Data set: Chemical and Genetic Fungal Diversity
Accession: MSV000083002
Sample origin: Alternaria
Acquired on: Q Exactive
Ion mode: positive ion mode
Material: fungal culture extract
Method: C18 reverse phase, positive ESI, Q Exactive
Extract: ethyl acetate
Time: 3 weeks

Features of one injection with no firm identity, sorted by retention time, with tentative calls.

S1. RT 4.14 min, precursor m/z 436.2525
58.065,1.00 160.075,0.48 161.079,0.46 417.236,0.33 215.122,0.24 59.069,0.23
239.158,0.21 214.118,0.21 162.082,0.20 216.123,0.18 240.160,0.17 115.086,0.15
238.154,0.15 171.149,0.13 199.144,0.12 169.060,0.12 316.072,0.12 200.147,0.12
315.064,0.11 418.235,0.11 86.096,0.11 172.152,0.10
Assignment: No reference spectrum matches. Formula: undetermined. Small ions: 171.149 C9H19N2O+, 169.060 C7H9N2O3+, 115.086 C5H11N2O+, 86.096 C5H12N+, 58.065 C3H8N+.

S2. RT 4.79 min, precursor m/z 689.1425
283.059,1.00 568.105,0.64 [C31H22NO8S+] 358.091,0.29 [C18H16NO7+] 689.140,0.22 [C34H29N2O12S+ precursor] 671.131,0.19 [C34H27N2O11S+] 569.109,0.18
570.120,0.12 [C31H24NO8S+] 537.141,0.11 [C31H23NO8+•] 586.115,0.10 [C31H24NO9S+] 284.063,0.10 525.085,0.09 [C26H21O10S+] 257.080,0.08
587.122,0.08 507.131,0.07 357.166,0.06 314.048,0.06 [C16H12NO4S+] 536.134,0.05 [C31H22NO8+] 336.187,0.05
259.041,0.04 255.065,0.04 588.130,0.04 [C31H26NO9S+] 672.132,0.04
Assignment: Tentative composition C34H29N2O12S+.

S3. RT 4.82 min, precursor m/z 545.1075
527.096,1.00 [C29H19O10+] 457.128,0.61 [C27H21O7+] 257.067,0.51 501.117,0.49 [C28H21O9+] 392.088,0.48 [C22H16O7+•] 545.105,0.41 [C29H21O11+ precursor]
483.106,0.31 [C28H19O8+] 481.091,0.27 [C28H17O8+] 499.101,0.21 [C28H19O9+] 528.099,0.17 287.055,0.15 [C15H11O6+] 455.112,0.14 [C27H19O7+]
471.107,0.14 [C27H19O8+] 258.071,0.13 245.044,0.13 [C13H9O5+] 377.065,0.09 [C21H13O7+] 458.132,0.09 271.060,0.09 [C15H11O5+]
243.065,0.08 [C14H11O4+] 502.120,0.07 468.083,0.07 472.110,0.07
Assignment: Tentative composition C29H21O11+.

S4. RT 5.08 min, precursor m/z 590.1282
323.054,1.00 [C18H11O6+] 271.060,0.35 [C15H11O5+] 529.112,0.32 [C29H21O10+] 259.061,0.29 272.066,0.24 275.037,0.23
273.075,0.15 [C15H13O5+] 303.032,0.12 285.075,0.12 [C16H13O5+] 243.065,0.11 [C14H11O4+] 324.058,0.11 260.051,0.10
573.083,0.10 193.049,0.10 [C10H9O4+] 483.107,0.08 [C28H19O8+] 263.055,0.07 [C13H11O6+] 555.090,0.07 [C30H19O11+] 247.041,0.07
231.065,0.06 [C13H11O4+] 219.065,0.06 [C12H11O4+] 257.080,0.06 [C15H13O4+] 273.020,0.06
Assignment: Tentative composition C30H24NO12+. This ion alone may not settle the call.

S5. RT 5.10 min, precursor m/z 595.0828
595.083,1.00 [C30H20NaO12+ precursor] 551.094,0.20 [C29H20NaO10+] 273.075,0.14 [C15H13O5+] 559.119,0.10 558.110,0.08 289.070,0.07 [C15H13O6+]
577.073,0.06 [C30H18NaO11+] 443.073,0.06 [C23H16NaO8+] 243.065,0.06 [C14H11O4+] 541.111,0.05 513.076,0.05 219.065,0.05 [C12H11O4+]
274.078,0.05 272.067,0.04 [C15H12O5+•] 576.123,0.04 276.040,0.04 290.073,0.04 271.059,0.04 [C15H11O5+]
221.044,0.04 [C11H9O5+] 245.044,0.03 [C13H9O5+] 217.050,0.03 [C12H9O4+] 257.081,0.03 [C15H13O4+]
Assignment: Likely formula C30H20O12 ([M+Na]+, ion C30H20NaO12+). This ion alone may not settle the call.

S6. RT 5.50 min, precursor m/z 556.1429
287.054,1.00 [C15H11O6+] 207.065,0.94 [C11H11O4+] 493.112,0.85 [C26H21O10+] 217.049,0.51 [C12H9O4+] 177.054,0.36 [C10H9O3+] 259.060,0.29 [C14H11O5+]
252.122,0.27 [C13H18NO4+] 285.039,0.22 [C15H9O6+] 539.112,0.22 231.065,0.21 [C13H11O4+] 235.060,0.19 [C12H11O5+] 511.120,0.18
521.106,0.18 [C27H21O11+] 189.054,0.15 [C11H9O3+] 449.121,0.15 [C25H21O8+] 475.101,0.15 [C26H19O9+] 494.116,0.13 271.059,0.12 [C15H11O5+]
273.075,0.12 [C15H13O5+] 243.065,0.11 [C14H11O4+] 495.271,0.11 538.108,0.10
Assignment: Tentative composition C27H26NO12+.

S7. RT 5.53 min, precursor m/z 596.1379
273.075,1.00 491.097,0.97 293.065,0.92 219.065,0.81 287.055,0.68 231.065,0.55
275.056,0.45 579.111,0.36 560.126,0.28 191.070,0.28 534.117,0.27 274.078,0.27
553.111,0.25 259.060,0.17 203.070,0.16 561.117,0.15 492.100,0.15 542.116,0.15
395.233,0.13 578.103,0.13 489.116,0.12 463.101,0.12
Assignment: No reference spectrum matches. Formula: undetermined. Mass differences fit NH3 to 579.111.

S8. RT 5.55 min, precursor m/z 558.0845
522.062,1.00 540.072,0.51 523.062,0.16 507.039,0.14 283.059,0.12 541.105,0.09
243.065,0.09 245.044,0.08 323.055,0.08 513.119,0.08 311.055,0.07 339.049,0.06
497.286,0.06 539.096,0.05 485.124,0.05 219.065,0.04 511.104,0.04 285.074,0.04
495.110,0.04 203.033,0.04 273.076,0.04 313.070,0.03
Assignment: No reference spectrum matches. Ranked ion formulas (unconfirmed): C29H20NO9S+ (65% of fragment height). Mass differences fit 2 H2O to 522.062.

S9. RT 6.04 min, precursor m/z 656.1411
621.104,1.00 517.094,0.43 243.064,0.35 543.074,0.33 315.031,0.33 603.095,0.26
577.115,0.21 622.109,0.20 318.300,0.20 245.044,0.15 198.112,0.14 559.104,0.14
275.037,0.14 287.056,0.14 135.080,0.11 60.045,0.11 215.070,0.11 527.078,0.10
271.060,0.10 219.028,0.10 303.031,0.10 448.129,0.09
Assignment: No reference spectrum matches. Formula: undetermined. Mass differences fit H2O + NH3 to 621.104. Small ions: 135.080 C9H11O+, 60.045 C2H6NO+.

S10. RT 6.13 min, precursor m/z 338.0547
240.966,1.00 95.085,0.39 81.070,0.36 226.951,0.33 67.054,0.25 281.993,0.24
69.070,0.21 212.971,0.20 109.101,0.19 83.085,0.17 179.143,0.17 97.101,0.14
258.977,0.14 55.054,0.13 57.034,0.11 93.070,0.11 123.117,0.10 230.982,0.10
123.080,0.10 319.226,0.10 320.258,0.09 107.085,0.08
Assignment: Likely inorganic or metal-containing ion. A better scan would help confirm this.

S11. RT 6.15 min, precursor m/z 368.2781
287.164,1.00 306.279,0.91 [C20H36NO+] 333.242,0.69 [C21H33O3+] 315.231,0.50 [C21H31O2+] 165.054,0.32 [C9H9O3+] 107.085,0.32 [C8H11+]
189.163,0.32 [C14H21+] 249.184,0.29 [C16H25O2+] 307.283,0.29 95.085,0.23 [C7H11+] 133.101,0.21 [C10H13+] 81.070,0.21 [C6H9+]
229.156,0.20 351.253,0.19 [C21H35O4+] 109.101,0.18 [C8H13+] 187.148,0.17 [C14H19+] 350.304,0.16 93.070,0.15 [C7H9+]
127.075,0.15 [C7H11O2+] 289.215,0.14 [C19H29O2+] 119.085,0.14 [C9H11+] 69.070,0.14 [C5H9+]
Assignment: Composition C21H38NO4+; not identified further.

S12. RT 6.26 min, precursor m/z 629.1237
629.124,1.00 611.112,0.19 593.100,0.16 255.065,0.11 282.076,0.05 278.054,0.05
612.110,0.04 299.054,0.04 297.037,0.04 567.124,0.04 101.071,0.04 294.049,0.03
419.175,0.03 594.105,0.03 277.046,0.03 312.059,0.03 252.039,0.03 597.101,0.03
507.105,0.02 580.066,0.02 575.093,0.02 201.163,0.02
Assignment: Tentative composition C31H26NaO13+. This ion alone may not settle the call.

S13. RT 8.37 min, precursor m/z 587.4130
587.412,1.00 [C30H60NaO9+ precursor] 309.278,0.49 [C20H37O2+] 60.045,0.09 310.282,0.05 332.112,0.04 69.070,0.04 [C5H9+]
81.070,0.04 [C6H9+] 570.339,0.04 568.491,0.04 95.085,0.04 [C7H11+] 83.085,0.03 [C6H11+] 264.268,0.03
314.101,0.03 282.279,0.03 300.289,0.03 67.054,0.02 [C5H7+] 97.101,0.02 [C7H13+] 109.101,0.02 [C8H13+]
265.251,0.02 [C18H33O+] 569.494,0.02 271.060,0.02 107.086,0.02
Assignment: [M+Na]+ of C30H60O9; a weak lead is CCCCCCCCCCCCCCCC(=O)OCCOCCOCCOCCOCCOCCOCCO or something close to it. This ion alone may not settle the call.

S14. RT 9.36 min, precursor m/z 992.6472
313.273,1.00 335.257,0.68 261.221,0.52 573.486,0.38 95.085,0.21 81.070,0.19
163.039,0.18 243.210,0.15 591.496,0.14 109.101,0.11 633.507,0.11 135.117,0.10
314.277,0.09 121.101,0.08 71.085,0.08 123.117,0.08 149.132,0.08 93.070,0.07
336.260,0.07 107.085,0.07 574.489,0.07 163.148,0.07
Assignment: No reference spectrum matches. Formula: undetermined. Small ions: 163.148 C12H19+, 149.132 C11H17+, 135.117 C10H15+, 123.117 C9H15+, 121.101 C9H13+, 109.101 C8H13+, 107.085 C8H11+, 95.085 C7H11+, 93.070 C7H9+, 81.070 C6H9+, 71.085 C5H11+.

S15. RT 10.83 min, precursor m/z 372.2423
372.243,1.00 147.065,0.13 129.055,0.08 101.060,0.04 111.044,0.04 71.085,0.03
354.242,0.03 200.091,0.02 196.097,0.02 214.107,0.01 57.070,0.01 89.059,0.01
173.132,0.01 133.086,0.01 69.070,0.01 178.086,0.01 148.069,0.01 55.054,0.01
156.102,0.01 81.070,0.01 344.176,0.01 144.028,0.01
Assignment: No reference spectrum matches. Formula: undetermined. Small ions: 173.132 C13H17+, 147.065 C6H11O4+, 133.086 C6H13O3+, 129.055 C6H9O3+, 111.044 C6H7O2+, 101.060 C5H9O2+, 89.059 C4H9O2+, 71.085 C5H11+, 69.070 C5H9+, 57.070 C4H9+.

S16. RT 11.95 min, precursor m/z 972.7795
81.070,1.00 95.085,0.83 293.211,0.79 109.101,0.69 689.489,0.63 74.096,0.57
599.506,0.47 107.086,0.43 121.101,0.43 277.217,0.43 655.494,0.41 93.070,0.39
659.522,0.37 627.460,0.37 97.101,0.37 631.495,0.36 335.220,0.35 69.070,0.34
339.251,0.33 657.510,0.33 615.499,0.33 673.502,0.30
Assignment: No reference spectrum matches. Formula: undetermined. Small ions: 121.101 C9H13+, 109.101 C8H13+, 107.086 C8H11+, 97.101 C7H13+, 95.085 C7H11+, 93.070 C7H9+, 81.070 C6H9+, 74.096 C4H12N+, 69.070 C5H9+.
